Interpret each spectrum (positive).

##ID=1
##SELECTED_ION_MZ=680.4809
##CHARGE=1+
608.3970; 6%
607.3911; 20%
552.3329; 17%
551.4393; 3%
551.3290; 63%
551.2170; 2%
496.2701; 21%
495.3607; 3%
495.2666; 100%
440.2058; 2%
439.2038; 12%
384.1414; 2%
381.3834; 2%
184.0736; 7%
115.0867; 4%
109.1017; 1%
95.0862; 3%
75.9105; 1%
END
Tentatively Tris(2,4-di-tert-butylphenyl)phosphate, CC(C)(C)c1ccc(OP(=O)(Oc2ccc(C(C)(C)C)cc2C(C)(C)C)Oc2ccc(C(C)(C)C)cc2C(C)(C)C)c(C(C)(C)C)c1 or a related isomer (C42H63O4P, [M+NH4]+). Confidence 0.66. tR 410 s. Collision energy 30.
Structure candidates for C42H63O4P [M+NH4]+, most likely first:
- 43% Tris(2,4-di-tert-butylphenyl)phosphate, CC(C)(C)c1ccc(OP(=O)(Oc2ccc(C(C)(C)C)cc2C(C)(C)C)Oc2ccc(C(C)(C)C)cc2C(C)(C)C)c(C(C)(C)C)c1
- 5% tris(3,5-ditert-butylphenyl) phosphate, CC(C)(C)c1cc(OP(=O)(Oc2cc(C(C)(C)C)cc(C(C)(C)C)c2)Oc2cc(C(C)(C)C)cc(C(C)(C)C)c2)cc(C(C)(C)C)c1
- 52% other
Annotated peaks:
- 607.3911 C38H56O4P+ loss of C4H11N
- 551.3290 C34H48O4P+ loss of C8H19N
- 495.2666 C30H40O4P+ loss of C12H27N
- 439.2038 C26H32O4P+
- 184.0736 C5H15NO4P+

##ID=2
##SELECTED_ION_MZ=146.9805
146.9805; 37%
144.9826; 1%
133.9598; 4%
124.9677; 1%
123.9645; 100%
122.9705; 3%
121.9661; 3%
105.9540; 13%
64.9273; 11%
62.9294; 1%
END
Reads as magnesium adduct ion (MgC2H4N2O2Cl+). Confidence 0.69. tR 412 s. Collision energy 30.

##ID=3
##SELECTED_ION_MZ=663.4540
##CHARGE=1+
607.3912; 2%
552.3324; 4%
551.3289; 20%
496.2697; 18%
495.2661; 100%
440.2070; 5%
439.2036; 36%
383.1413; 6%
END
Likely Tris(2,4-di-tert-butylphenyl)phosphate, CC(C)(C)c1ccc(OP(=O)(Oc2ccc(C(C)(C)C)cc2C(C)(C)C)Oc2ccc(C(C)(C)C)cc2C(C)(C)C)c(C(C)(C)C)c1 (C42H63O4P, [M+H]+). Confidence 0.83. tR 412 s. Collision energy 30.
Structure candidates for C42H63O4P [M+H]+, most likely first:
- 83% Tris(2,4-di-tert-butylphenyl)phosphate, CC(C)(C)c1ccc(OP(=O)(Oc2ccc(C(C)(C)C)cc2C(C)(C)C)Oc2ccc(C(C)(C)C)cc2C(C)(C)C)c(C(C)(C)C)c1
- 17% other
Annotated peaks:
- 551.3289 C34H48O4P+ loss of C8H16
- 495.2661 C30H40O4P+ loss of C12H24
- 439.2036 C26H32O4P+
- 383.1413 C22H24O4P+

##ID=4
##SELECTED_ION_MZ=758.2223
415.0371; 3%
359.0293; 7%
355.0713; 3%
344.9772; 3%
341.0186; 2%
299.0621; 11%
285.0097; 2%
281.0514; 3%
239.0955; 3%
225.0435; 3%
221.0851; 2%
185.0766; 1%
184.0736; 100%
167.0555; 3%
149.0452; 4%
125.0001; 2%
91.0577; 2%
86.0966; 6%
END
Reads as siloxane background ion. A better scan would help confirm this. Confidence 0.93. The spectrum may be mixed. tR 411 s. Collision energy 30.

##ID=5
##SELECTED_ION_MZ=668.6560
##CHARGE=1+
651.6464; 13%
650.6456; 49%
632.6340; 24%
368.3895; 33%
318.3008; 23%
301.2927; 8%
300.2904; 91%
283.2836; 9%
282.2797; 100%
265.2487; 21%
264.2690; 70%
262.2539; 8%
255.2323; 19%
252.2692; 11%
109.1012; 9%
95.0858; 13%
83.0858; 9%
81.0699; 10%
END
Tentatively the lipid Cer 42:0;O3 (C42H85NO4, [M+H]+). Confidence 0.69. tR 410 s. Collision energy 30.
Annotated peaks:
- 650.6456 C42H84NO3+ loss of H2O
- 632.6340 C42H82NO2+ loss of 2 H2O
- 368.3895 C24H50NO+
- 318.3008 C18H40NO3+
- 300.2904 C18H38NO2+
- 282.2797 C18H36NO+
- 264.2690 C18H34N+
- 262.2539 C18H32N+
- 255.2323 C16H31O2+
- 252.2692 C17H34N+
- 109.1012 C8H13+
- 95.0858 C7H11+
- 83.0858 C6H11+
- 81.0699 C6H9+

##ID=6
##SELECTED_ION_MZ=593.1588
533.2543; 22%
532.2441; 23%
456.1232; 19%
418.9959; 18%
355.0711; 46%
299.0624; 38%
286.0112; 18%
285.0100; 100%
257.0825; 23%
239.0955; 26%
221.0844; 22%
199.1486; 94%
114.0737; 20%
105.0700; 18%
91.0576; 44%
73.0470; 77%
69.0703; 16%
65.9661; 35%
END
Reads as siloxane background ion. Confidence 0.95. The spectrum may be mixed. tR 411 s. Collision energy 30.

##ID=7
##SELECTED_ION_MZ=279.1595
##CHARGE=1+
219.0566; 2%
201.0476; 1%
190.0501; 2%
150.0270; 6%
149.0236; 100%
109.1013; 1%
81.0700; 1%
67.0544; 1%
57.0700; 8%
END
Likely Dibutyl phthalate, CCCCOC(=O)c1ccccc1C(=O)OCCCC or a close isomer (C16H22O4, [M+H]+). Class: Benzene and substituted derivatives. Confidence 0.81. tR 410 s. Collision energy 30.
Structure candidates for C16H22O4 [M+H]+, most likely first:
- 81% Dibutyl phthalate, CCCCOC(=O)c1ccccc1C(=O)OCCCC
- 6% Diisobutyl phthalate, CC(C)COC(=O)c1ccccc1C(=O)OCC(C)C
- 13% other
Annotated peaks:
- 149.0236 C8H5O3+ loss of C8H18O
- 57.0700 C4H9+

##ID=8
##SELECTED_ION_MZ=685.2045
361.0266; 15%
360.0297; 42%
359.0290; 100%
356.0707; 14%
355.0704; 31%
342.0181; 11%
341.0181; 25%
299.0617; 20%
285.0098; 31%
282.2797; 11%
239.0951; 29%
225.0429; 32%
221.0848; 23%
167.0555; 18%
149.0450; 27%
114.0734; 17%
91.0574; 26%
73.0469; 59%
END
Reads as siloxane background ion. Confidence 0.95. The spectrum may be mixed. tR 413 s. Collision energy 30.

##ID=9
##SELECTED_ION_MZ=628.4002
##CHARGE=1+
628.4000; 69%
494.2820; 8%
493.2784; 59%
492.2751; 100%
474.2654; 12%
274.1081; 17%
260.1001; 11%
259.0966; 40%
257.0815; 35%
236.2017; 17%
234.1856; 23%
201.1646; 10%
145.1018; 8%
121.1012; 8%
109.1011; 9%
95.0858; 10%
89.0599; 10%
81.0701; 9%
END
Tentative formulas, best first: C40H54NO5+ 0.82. Under C40H54NO5+: main product ions: 492.2751 C30H38NO5+, 474.2654 C30H36NO4+, 274.1081 C15H16NO4+, 259.0966 C15H15O4+, 257.0815 C15H13O4+, 236.2017 C15H26NO+, 234.1856 C15H24NO+, 201.1646 C15H21+, 145.1018 C11H13+, 121.1012 C9H13+, 109.1011 C8H13+, 95.0858 C7H11+, 81.0701 C6H9+. tR 412 s. Collision energy 30.

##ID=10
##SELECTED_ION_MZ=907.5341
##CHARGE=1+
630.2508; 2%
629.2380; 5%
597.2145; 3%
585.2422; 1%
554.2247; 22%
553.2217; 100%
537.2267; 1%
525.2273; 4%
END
Tentative composition C55H72N4NaO6+. Confidence 0.51. tR 410 s. Collision energy 30.
Structure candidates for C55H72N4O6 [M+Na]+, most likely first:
- 13% Pheophytin-b, C=Cc1c(C)c2cc3nc(c4c5[nH]c(cc6nc(cc1[nH]2)C(C=O)=C6CC)c(C)c5C(=O)C4C(=O)OC)C(CCC(=O)OCC=C(C)CCCC(C)CCCC(C)CCCC(C)C)C3C
- 87% other
Annotated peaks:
- 629.2380 C35H34N4NaO6+
- 553.2217 C33H30N4NaO3+

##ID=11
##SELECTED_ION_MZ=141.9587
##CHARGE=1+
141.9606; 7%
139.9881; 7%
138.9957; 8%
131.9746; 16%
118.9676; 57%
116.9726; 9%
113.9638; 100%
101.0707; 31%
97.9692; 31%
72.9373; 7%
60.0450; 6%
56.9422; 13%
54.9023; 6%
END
Reads as inorganic or metal-containing ion. Confidence 0.80. tR 411 s. Collision energy 30.

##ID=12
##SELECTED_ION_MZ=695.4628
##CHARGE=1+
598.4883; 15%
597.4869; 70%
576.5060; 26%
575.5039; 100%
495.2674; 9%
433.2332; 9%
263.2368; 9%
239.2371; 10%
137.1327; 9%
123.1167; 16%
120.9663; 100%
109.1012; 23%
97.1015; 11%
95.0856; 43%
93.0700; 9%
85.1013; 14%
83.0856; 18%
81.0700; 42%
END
Ion formula C37H69NaO8P+; adduct and structure open. tR 412 s. Collision energy 30.

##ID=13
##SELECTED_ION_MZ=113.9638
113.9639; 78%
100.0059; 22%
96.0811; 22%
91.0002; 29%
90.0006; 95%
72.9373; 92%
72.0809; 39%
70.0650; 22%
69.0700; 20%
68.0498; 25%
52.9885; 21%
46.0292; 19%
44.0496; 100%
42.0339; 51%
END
Unknown. tR 411 s. Collision energy 30.

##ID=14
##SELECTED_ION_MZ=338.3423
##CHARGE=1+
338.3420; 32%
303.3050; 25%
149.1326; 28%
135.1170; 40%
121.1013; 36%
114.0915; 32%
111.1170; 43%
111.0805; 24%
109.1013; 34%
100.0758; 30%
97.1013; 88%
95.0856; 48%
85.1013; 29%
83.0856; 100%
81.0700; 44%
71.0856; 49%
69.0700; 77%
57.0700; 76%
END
C22H44NO+; most likely C22H43NO as [M+H]+. No structure assigned. Class: Fatty Acyls. Confidence 0.95. tR 414 s. Collision energy 30.
Annotated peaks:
- 338.3420 precursor
- 303.3050 C22H39+ loss of H2O + NH3
- 149.1326 C11H17+ loss of C11H27NO
- 135.1170 C10H15+
- 121.1013 C9H13+
- 114.0915 C6H12NO+
- 111.1170 C8H15+
- 111.0805 C7H11O+
- 109.1013 C8H13+
- 100.0758 C5H10NO+
- 97.1013 C7H13+
- 95.0856 C7H11+
- 85.1013 C6H13+
- 83.0856 C6H11+
- 81.0700 C6H9+
- 71.0856 C5H11+
- 69.0700 C5H9+
- 57.0700 C4H9+

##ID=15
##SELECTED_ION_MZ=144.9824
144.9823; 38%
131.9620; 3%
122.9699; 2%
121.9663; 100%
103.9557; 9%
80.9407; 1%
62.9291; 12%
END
Reads as inorganic or metal-containing ion. Confidence 0.80. tR 411 s. Collision energy 30.

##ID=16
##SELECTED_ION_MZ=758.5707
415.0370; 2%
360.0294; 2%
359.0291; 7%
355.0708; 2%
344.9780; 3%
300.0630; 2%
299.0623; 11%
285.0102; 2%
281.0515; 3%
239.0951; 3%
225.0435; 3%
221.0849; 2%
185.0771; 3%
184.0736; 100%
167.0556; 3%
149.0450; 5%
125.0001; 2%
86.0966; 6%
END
C42H81NO8P+; most likely C42H80NO8P as [M+H]+. No structure assigned. Confidence 0.89. The spectrum may be mixed. tR 411 s. Collision energy 30.
Annotated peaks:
- 184.0736 C5H15NO4P+
- 149.0450 C5H9O5+
- 86.0966 C5H12N+

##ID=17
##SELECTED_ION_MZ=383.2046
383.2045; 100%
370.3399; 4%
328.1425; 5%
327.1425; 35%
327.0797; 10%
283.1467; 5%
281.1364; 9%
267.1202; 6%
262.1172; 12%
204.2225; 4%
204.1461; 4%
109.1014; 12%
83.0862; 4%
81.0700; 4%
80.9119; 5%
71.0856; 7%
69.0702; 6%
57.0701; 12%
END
Likely Tributyl citrate, CCCCOC(=O)CC(O)(CC(=O)OCCCC)C(=O)OCCCC (C18H32O7, [M+Na]+). Class: Carboxylic acids and derivatives. Confidence 0.71. tR 410 s. Collision energy 30.
Structure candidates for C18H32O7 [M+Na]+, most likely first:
- 71% Tributyl citrate, CCCCOC(=O)CC(O)(CC(=O)OCCCC)C(=O)OCCCC
- 29% other
Annotated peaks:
- 383.2045 precursor
- 327.1425 C14H24NaO7+ loss of C4H8
- 281.1364 C13H22NaO5+ loss of C5H10O2
- 267.1202 C12H20NaO5+ loss of C6H12O2
- 109.1014 C8H13+
- 83.0862 C6H11+
- 81.0700 C6H9+
- 71.0856 C5H11+
- 69.0702 C5H9+
- 57.0701 C4H9+ (*CCCC)

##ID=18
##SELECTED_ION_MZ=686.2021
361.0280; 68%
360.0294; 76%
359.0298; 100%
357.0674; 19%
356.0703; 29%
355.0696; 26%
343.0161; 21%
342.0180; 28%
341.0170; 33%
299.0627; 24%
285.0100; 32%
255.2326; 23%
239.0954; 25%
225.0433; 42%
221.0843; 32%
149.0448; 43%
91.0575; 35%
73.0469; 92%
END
Reads as siloxane background ion. Confidence 0.95. The spectrum may be mixed. tR 410 s. Collision energy 30.

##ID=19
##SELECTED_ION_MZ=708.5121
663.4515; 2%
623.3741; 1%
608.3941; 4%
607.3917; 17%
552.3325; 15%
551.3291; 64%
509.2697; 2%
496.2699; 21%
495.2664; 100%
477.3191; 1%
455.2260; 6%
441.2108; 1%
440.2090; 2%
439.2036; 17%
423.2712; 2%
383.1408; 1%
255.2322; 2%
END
Tentative formulas, best first: C44H71NO4P+ 0.27. tR 412 s. Collision energy 30.

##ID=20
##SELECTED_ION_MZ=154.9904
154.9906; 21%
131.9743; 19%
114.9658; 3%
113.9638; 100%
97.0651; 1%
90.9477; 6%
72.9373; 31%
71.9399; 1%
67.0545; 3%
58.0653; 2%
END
Reads as inorganic or metal-containing ion. Confidence 0.80. tR 414 s. Collision energy 30.

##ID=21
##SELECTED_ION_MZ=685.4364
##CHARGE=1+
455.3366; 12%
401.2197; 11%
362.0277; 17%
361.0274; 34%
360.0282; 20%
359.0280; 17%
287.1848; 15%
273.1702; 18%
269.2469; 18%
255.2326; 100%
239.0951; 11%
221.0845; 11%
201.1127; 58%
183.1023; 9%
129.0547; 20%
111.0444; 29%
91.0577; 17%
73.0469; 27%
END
Reads as siloxane background ion. A better scan would help confirm this. Confidence 0.93. tR 410 s. Collision energy 30.

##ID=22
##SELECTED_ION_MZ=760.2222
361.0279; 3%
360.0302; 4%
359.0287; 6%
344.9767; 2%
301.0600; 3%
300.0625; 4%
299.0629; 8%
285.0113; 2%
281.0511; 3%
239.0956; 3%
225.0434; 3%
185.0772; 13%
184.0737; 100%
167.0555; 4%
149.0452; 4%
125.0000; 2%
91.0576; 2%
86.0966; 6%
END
Reads as siloxane background ion. A better scan would help confirm this. Confidence 0.93. The spectrum may be mixed. tR 410 s. Collision energy 30.

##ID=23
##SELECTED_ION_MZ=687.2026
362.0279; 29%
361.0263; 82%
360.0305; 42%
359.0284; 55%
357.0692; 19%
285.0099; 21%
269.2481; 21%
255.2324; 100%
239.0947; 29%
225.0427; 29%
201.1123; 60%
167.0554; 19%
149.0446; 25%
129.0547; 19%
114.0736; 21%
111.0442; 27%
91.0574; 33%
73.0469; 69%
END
Reads as siloxane background ion. Confidence 0.95. The spectrum may be mixed. tR 411 s. Collision energy 30.

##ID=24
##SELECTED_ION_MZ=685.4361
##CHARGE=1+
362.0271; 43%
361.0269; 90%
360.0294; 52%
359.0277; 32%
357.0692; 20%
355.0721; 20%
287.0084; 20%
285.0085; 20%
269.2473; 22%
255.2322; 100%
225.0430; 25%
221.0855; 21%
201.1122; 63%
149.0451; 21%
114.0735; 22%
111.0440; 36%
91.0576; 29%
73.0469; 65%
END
Reads as siloxane background ion. A better scan would help confirm this. Confidence 0.93. tR 413 s. Collision energy 30.

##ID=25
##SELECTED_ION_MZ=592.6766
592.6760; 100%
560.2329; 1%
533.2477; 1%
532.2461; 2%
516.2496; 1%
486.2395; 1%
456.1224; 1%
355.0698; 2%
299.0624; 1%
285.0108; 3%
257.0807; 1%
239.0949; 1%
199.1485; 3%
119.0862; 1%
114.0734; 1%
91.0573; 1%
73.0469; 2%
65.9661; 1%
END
Reads as siloxane background ion. Confidence 0.95. The spectrum may be mixed. tR 413 s. Collision energy 30.

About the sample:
Mass spectrometer: Thermo Orbitrap Exploris 120
Run details: method: positive ion mode; material: sterilized milk culture; treatment: thermophilic isolate inoculated, 55 C for 48 hours; strain: isolate CR2; group: thermophile; chromatography: Reversed phase; ACQUITY UPLC HSS T3 (150 x 2.1mm,1.8um)
Dataset: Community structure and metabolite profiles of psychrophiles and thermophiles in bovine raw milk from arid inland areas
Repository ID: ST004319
